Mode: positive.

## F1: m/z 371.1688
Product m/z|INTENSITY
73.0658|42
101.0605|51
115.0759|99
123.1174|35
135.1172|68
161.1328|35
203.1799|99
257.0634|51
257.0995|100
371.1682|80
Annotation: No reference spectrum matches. Ranked ion formulas (unconfirmed): C22H27O3S+ (92% of fragment height); C16H28NaO8+ (92% of fragment height). Fragments with one fitting formula: 161.1328 C12H17+, 135.1172 C10H15+, 123.1174 C9H15+, 101.0605 C5H9O2+, 73.0658 C4H9O+. It comes off at 375 s.

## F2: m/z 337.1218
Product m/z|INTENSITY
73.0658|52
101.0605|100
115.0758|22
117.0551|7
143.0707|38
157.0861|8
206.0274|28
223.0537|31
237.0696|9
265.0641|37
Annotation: Ion formula probably C16H21N2O4S+. It comes off at 378 s.
Peak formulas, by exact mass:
m/z 73.0658 C4H9O+
m/z 101.0605 C5H9O2+
m/z 115.0758 C6H11O2+
m/z 117.0551 C5H9O3+
m/z 157.0861 C8H13O3+
m/z 206.0274 C10H8NO2S+
m/z 223.0537 C10H11N2O2S+
m/z 237.0696 C11H13N2O2S+
m/z 265.0641 C12H13N2O3S+

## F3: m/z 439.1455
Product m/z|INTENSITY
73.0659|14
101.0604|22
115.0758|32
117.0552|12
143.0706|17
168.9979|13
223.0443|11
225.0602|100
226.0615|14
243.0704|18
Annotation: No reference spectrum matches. Ranked ion formulas (unconfirmed): C18H23N4O9+ (100% of fragment height). Fragments with one fitting formula: 117.0552 C5H9O3+, 101.0604 C5H9O2+, 73.0659 C4H9O+. It comes off at 376 s.

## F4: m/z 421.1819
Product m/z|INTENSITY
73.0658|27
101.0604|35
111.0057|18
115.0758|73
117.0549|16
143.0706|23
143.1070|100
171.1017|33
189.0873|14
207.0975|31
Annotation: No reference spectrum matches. Ranked ion formulas (unconfirmed): C17H29N2O10+ (92% of fragment height). Fragments with one fitting formula: 117.0549 C5H9O3+, 101.0604 C5H9O2+, 73.0658 C4H9O+. It comes off at 376 s.

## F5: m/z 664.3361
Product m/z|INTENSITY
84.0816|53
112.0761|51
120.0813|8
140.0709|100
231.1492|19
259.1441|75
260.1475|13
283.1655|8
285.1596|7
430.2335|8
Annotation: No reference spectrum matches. Formula: undetermined. Fragments with one fitting formula: 120.0813 C8H10N+, 84.0816 C5H10N+. Often a marker: 84.0816 (lysine or pipecolate immonium); isomers are possible. It comes off at 375 s.

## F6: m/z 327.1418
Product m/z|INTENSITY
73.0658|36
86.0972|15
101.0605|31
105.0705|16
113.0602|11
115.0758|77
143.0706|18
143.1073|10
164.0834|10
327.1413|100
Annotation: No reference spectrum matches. Formula: undetermined. Fragments with one fitting formula: 105.0705 C8H9+, 101.0605 C5H9O2+, 86.0972 C5H12N+, 73.0658 C4H9O+. Often a marker: 86.0972 (leucine or isoleucine immonium); isomers are possible. It comes off at 378 s.

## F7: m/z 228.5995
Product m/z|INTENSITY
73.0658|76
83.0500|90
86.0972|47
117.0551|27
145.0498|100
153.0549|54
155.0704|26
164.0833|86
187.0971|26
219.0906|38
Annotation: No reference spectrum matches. Formula: undetermined. It comes off at 374 s.

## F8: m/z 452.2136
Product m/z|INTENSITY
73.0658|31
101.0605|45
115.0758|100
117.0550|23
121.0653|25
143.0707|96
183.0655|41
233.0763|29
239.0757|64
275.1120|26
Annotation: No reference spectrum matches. Formula: undetermined. Fragments with one fitting formula: 117.0550 C5H9O3+, 101.0605 C5H9O2+, 73.0658 C4H9O+. It comes off at 377 s.

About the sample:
Species: Fusarium fujikuroi
Acquired on: Q Exactive
Study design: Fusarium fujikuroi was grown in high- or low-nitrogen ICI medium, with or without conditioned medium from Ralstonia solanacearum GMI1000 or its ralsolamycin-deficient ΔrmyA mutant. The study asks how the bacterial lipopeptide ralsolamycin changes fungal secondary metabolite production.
Run details: treatment: conditioned medium of R. solanacearum ΔrmyA mutant (no ralsolamycin); material: culture extract; medium: high-nitrogen ICI medium (60 mM NH4NO3)
Title: Fusarium
